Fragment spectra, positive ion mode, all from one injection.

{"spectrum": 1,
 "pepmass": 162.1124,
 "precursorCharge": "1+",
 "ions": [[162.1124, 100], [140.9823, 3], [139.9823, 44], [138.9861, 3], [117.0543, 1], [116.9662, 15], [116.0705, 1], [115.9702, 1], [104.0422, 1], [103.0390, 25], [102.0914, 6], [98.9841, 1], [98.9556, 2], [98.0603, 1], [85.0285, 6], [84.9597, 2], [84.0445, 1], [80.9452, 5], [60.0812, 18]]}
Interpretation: Composition C7H16NO3+; not identified further. Retention 1.3 min.

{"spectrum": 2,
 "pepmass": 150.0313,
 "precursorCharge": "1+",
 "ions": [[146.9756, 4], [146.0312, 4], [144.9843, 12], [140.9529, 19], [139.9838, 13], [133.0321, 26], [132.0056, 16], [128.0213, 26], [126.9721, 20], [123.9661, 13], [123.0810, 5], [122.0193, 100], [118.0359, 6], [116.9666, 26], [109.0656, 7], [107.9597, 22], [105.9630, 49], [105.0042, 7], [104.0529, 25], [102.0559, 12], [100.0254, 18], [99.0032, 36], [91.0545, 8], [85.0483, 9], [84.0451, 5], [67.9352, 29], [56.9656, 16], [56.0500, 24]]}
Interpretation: By mass alone: 102.0559 C4H8NO2+, 84.0451 C4H6NO+, 56.0500 C3H6N+. Formula: undetermined. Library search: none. Retention 1.4 min.

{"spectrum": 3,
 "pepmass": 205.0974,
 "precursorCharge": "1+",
 "ions": [[189.0742, 15], [189.0220, 2], [188.0708, 100, "C11H10NO2+ (loss of NH3)"], [170.0601, 4], [160.0427, 10], [159.0917, 7, "C10H11N2+ tryptophan immonium"], [147.0637, 8], [146.0602, 72, "C9H8NO+ (loss of C2H5NO)"], [146.0273, 46], [144.0810, 12, "C10H10N+ (loss of CH3NO2)"], [132.0810, 4, "C9H10N+ (piece *Cc1c[nH]c2ccccc12)"], [132.0480, 2], [118.0650, 7, "C8H8N+ (piece *c1c[nH]c2ccccc12)"], [105.0006, 6], [102.0550, 18, "C4H8NO2+"], [100.0216, 11], [86.9900, 4], [85.0284, 5, "C4H5O2+"], [58.9954, 4]]}
Interpretation: Likely Tryptophan, NC(Cc1c[nH]c2ccccc12)C(=O)O (C11H12N2O2, [M+H]+). Retention 1.4 min.
Candidates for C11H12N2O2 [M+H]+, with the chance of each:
  Tryptophan, NC(Cc1c[nH]c2ccccc12)C(=O)O, p=0.81
  none of these, p=0.19

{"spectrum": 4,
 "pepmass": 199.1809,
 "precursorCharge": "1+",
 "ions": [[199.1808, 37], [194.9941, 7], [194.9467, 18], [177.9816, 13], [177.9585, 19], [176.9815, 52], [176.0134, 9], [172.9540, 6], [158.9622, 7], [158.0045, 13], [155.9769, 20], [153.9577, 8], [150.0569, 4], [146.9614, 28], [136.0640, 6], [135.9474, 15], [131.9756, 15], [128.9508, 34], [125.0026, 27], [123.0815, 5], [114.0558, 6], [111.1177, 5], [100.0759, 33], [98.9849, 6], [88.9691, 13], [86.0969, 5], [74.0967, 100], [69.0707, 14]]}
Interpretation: C11H23N2O+; most likely C11H22N2O as [M+H]+. No structure assigned. Much of the strong signal is not assigned to this ion. Retention 1.4 min.

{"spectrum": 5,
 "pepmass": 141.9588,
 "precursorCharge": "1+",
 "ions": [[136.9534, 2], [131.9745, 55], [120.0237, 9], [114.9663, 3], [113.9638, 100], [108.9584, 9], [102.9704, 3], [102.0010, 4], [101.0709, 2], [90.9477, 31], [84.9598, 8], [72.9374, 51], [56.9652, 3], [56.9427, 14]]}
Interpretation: Reads as inorganic or metal-containing ion. Retention 1.4 min.

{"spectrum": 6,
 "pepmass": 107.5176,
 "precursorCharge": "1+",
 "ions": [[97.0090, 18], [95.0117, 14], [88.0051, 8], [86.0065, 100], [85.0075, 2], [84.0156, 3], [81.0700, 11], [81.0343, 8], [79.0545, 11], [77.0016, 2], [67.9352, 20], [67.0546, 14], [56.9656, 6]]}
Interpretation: Formula: undetermined. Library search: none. Retention 1.4 min.

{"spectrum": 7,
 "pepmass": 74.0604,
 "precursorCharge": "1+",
 "ions": [[74.0603, 100, "precursor"], [71.0294, 6], [60.0222, 2], [59.5215, 6], [58.0659, 2], [58.0294, 1], [57.0339, 26, "C3H5O+ (loss of NH3)"], [56.9653, 11], [56.0500, 48, "C3H6N+ (loss of H2O)"]]}
Interpretation: C3H8NO+; most likely C3H7NO as [M+H]+. No structure assigned. Retention 1.5 min.
Candidates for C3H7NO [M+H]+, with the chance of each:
  Aminoacetone, CC(=O)CN, p=0.26
  Propanamide, CCC(N)=O, p=0.04
  3-Aminopropanal, NCCC=O, p=0.03
  none of these, p=0.67

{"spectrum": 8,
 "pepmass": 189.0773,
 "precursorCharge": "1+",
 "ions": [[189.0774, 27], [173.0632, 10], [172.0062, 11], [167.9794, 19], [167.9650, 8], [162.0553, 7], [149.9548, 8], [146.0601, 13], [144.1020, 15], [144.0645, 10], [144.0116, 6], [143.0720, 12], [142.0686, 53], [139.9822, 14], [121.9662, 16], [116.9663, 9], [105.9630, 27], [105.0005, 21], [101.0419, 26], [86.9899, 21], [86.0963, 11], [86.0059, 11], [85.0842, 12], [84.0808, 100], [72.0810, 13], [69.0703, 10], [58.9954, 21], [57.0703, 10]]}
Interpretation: Composition C8H14NO2S+; not identified further. The selected precursor is its M+1 isotope peak. Retention 1.5 min.

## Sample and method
Organism: Mus musculus
Acquired on: Q-Exactive
Preparation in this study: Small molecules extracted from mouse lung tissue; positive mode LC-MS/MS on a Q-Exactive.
This injection: material: lung tissue; medium: high-fat diet; genotype: LDLR knockout; method: positive mode LC-MS/MS, Q-Exactive
Title: Mouse Lung Tissue Extract
Tags: Mouse, Lung
